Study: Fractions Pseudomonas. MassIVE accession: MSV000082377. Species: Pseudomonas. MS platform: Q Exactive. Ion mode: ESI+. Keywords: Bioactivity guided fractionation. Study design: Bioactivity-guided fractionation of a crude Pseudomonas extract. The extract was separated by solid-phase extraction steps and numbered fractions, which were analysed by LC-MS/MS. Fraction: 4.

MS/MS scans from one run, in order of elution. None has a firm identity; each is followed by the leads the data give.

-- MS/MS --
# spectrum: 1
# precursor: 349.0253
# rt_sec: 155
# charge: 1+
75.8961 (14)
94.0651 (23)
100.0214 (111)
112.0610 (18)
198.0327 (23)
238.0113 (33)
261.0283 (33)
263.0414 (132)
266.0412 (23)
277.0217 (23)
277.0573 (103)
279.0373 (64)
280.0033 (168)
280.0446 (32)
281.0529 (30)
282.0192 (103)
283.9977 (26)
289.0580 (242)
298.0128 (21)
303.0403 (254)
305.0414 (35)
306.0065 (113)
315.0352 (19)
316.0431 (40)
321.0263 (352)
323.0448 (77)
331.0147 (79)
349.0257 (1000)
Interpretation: Losses from the precursor: H2O to 331.0147. Fragments with one fitting formula: 94.0651 C6H8N+.

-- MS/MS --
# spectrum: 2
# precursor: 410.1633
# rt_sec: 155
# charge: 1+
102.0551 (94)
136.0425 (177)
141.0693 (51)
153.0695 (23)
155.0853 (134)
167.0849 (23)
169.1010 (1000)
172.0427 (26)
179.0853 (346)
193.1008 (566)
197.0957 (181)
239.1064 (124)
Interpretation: Tentative formulas, best first: C20H28NO6S+ (92% of fragment height). Top candidate: [M+H]+ of C20H27NO6S. If C20H28NO6S+: assigned ions: 239.1064 C16H15O2+, 197.0957 C14H13O+, 193.1008 C15H13+, 179.0853 C14H11+, 169.1010 C13H13+, 155.0853 C12H11+, 141.0693 C11H9+, 136.0425 C4H10NO2S+, 102.0551 C4H8NO2+.

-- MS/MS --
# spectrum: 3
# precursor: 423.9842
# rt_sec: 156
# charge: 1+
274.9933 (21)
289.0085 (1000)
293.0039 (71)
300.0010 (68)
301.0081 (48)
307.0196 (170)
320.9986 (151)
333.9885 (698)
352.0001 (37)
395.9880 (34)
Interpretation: Tentative formulas, best first: C17H15BrNO5S+ (89% of fragment height).

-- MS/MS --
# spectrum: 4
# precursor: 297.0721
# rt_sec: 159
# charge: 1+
90.0371 (25)
137.0054 (254) C7H5OS+ (loss of C6H12N2OS)
190.0319 (22)
191.0397 (51)
192.0475 (93) C10H10NOS+ (loss of C3H7NOS)
208.0425 (1000) C10H10NO2S+ (loss of C3H7NS)
222.0040 (414) C10H8NOS2+ (loss of C3H9NO)
279.0614 (34)
297.0719 (27) C13H17N2O2S2+ (precursor)
Interpretation: Tentative composition C13H17N2O2S2+.

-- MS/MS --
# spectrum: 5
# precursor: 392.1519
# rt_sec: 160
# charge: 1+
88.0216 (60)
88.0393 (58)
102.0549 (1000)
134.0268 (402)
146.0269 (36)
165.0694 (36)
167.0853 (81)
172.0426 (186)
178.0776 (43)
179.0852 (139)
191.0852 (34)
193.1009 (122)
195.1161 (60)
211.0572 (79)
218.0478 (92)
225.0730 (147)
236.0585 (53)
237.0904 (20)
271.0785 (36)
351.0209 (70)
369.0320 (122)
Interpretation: Tentative formulas, best first: C20H26NO5S+ (91% of fragment height). If C20H26NO5S+: assigned ions: 236.0585 C8H14NO5S+, 225.0730 C15H13S+, 218.0478 C8H12NO4S+, 211.0572 C14H11S+, 195.1161 C15H15+, 193.1009 C15H13+, 179.0852 C14H11+, 172.0426 C7H10NO2S+, 167.0853 C13H11+, 134.0268 C4H8NO2S+, 102.0549 C4H8NO2+, 88.0393 C3H6NO2+, 88.0216 C3H6NS+.

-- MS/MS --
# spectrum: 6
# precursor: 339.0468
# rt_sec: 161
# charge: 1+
146.0266 (33)
176.0169 (33)
219.9884 (1000) C10H6NOS2+ (loss of C4H9NO3)
222.0217 (304) C10H8NO3S+ (loss of C4H7NOS)
277.0459 (83) C13H13N2OS2+ (loss of CH2O3)
321.0356 (445) C14H13N2O3S2+ (loss of H2O)
Interpretation: Tentative composition C14H15N2O4S2+.

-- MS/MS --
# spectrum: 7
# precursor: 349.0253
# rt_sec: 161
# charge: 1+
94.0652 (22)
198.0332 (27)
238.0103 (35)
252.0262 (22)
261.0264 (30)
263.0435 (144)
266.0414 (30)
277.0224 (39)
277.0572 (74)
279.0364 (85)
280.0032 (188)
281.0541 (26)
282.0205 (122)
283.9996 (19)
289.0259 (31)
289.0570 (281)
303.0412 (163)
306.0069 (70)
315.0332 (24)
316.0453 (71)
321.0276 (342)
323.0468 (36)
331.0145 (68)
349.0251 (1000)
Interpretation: Losses from the precursor: H2O to 331.0145. Fragments with one fitting formula: 94.0652 C6H8N+.

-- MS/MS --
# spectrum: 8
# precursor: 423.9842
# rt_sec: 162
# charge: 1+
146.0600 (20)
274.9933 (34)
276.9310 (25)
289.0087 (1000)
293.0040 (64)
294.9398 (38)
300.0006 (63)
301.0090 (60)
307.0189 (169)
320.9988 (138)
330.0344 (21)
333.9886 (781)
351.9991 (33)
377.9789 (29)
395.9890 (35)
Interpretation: Tentative formulas, best first: C17H15BrNO5S+ (97% of fragment height).

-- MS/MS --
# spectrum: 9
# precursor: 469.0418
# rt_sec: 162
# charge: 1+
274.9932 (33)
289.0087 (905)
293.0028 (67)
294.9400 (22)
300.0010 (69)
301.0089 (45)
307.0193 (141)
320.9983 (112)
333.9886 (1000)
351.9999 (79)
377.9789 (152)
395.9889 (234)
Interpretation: Losses from the precursor: C3H9NO2 to 377.9789. Tentative formulas, best first: C14H19N2O12P2+ (100% of fragment height).

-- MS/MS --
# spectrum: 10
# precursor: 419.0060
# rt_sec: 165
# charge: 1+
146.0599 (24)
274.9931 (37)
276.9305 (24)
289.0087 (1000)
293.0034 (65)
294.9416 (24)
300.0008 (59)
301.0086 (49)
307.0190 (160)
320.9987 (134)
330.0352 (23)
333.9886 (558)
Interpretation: Reads as iron adduct ion (FeC17H15O9+).

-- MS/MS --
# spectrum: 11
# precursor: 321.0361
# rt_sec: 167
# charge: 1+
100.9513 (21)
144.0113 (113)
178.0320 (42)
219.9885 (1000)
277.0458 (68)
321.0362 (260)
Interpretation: Tentative formulas, best first: C14H13N2O3S2+ (94% of fragment height). Top candidate: [M+H]+ of C14H12N2O3S2. If C14H13N2O3S2+: main product ions: 277.0458 C13H13N2OS2+, 219.9885 C10H6NOS2+, 178.0320 C9H8NOS+, 144.0113 C5H6NO2S+.

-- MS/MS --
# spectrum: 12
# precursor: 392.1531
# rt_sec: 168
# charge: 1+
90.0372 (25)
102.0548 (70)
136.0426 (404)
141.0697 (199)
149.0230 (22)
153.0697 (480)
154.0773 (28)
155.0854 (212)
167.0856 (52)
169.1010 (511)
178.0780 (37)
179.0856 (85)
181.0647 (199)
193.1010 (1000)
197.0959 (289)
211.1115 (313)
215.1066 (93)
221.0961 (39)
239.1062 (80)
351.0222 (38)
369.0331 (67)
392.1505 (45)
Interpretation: Tentative formulas, best first: C20H26NO5S+ (94% of fragment height). If C20H26NO5S+: main product ions: 239.1062 C16H15O2+, 215.1066 C14H15O2+, 211.1115 C15H15O+, 197.0959 C14H13O+, 193.1010 C15H13+, 181.0647 C13H9O+, 179.0856 C14H11+, 169.1010 C13H13+, 167.0856 C13H11+, 155.0854 C12H11+, 153.0697 C12H9+, 141.0697 C11H9+, 136.0426 C4H10NO2S+, 102.0548 C4H8NO2+.

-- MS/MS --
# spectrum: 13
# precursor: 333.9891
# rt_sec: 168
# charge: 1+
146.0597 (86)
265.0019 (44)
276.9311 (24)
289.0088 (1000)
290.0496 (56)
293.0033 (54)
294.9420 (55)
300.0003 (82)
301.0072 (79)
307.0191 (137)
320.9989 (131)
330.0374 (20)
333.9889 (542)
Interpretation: Tentative formulas, best first: C15H13BrNOS+ (45% of fragment height).

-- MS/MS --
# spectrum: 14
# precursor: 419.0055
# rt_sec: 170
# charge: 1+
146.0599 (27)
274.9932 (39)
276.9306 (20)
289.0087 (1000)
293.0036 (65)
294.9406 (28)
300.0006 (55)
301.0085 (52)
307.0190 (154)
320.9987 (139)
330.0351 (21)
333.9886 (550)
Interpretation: Reads as iron adduct ion (FeC17H15O9+).

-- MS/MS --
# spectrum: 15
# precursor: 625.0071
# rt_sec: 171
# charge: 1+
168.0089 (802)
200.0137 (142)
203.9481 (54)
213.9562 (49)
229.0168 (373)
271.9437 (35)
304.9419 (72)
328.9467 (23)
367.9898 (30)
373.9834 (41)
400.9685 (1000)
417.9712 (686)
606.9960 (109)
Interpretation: Losses from the precursor: H2O to 606.9960. Tentative formulas, best first: C17H18N2NaO20S+ (100% of fragment height).

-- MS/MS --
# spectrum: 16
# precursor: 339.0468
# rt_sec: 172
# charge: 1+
176.0161 (36)
219.9885 (1000) C10H6NOS2+ (loss of C4H9NO3)
222.0219 (305) C10H8NO3S+ (loss of C4H7NOS)
277.0461 (105) C13H13N2OS2+ (loss of CH2O3)
321.0358 (474) C14H13N2O3S2+ (loss of H2O)
Interpretation: Tentative composition C14H15N2O4S2+.
